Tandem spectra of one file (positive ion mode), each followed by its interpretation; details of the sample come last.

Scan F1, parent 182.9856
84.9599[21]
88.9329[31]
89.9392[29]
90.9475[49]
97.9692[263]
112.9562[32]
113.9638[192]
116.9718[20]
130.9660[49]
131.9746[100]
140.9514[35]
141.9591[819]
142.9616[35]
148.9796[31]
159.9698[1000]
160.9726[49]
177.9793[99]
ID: Likely inorganic or metal-containing ion. RT 14.9 min.

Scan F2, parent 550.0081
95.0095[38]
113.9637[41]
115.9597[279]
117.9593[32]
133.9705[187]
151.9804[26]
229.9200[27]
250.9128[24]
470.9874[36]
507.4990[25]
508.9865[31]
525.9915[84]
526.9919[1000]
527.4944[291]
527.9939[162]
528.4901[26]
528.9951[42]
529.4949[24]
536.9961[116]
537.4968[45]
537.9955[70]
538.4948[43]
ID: Likely inorganic or metal-containing ion. A better scan would help confirm this. RT 14.9 min.

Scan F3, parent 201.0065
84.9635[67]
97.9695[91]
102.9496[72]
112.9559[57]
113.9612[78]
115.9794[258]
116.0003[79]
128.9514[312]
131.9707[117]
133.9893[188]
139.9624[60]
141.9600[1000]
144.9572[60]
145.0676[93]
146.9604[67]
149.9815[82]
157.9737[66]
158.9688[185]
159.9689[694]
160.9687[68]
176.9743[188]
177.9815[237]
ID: Likely inorganic or metal-containing ion. RT 15.0 min.

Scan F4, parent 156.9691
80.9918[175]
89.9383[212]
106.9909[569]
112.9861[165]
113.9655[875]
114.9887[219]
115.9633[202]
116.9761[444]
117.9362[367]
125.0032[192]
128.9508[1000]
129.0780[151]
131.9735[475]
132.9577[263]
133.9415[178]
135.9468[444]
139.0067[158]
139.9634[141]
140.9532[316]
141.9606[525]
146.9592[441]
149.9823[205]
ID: Likely inorganic or metal-containing ion. RT 15.0 min.

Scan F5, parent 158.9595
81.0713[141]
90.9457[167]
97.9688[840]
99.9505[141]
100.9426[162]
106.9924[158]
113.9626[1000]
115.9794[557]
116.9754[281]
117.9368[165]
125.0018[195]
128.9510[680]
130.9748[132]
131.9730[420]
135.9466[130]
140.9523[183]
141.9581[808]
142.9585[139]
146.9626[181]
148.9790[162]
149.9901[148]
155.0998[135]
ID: Likely inorganic or metal-containing ion. RT 15.0 min.

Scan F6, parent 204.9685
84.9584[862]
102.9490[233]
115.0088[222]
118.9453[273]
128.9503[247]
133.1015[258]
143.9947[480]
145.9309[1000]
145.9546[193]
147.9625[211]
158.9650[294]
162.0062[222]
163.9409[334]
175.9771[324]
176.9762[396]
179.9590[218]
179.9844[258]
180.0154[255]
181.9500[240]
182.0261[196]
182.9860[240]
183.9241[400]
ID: Likely inorganic or metal-containing ion. RT 15.0 min.

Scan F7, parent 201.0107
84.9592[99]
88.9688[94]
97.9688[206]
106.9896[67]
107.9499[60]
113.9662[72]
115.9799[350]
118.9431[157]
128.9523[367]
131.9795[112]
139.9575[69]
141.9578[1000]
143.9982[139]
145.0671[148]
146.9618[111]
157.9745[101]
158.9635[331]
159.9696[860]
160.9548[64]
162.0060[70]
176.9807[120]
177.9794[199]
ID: Likely inorganic or metal-containing ion. RT 15.0 min.

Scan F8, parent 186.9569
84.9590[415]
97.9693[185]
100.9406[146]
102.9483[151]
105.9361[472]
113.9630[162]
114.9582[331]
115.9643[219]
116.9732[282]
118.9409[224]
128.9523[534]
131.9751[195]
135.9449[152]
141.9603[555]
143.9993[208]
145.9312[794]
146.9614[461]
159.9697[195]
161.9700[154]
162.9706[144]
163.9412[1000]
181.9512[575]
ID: Likely inorganic or metal-containing ion. RT 15.0 min.

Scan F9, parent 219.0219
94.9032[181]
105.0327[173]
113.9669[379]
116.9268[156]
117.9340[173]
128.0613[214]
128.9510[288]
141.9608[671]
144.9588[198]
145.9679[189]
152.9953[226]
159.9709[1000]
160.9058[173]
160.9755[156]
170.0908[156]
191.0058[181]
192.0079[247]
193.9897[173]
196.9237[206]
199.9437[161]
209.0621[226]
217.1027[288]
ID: Likely inorganic or metal-containing ion. RT 15.0 min.

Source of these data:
MS platform: maXis 4G
Run details: run type: blank
Data set: Nobel twin study blood plasma
Keywords: blood, serum, twins, NAFLD, Cirrhosis
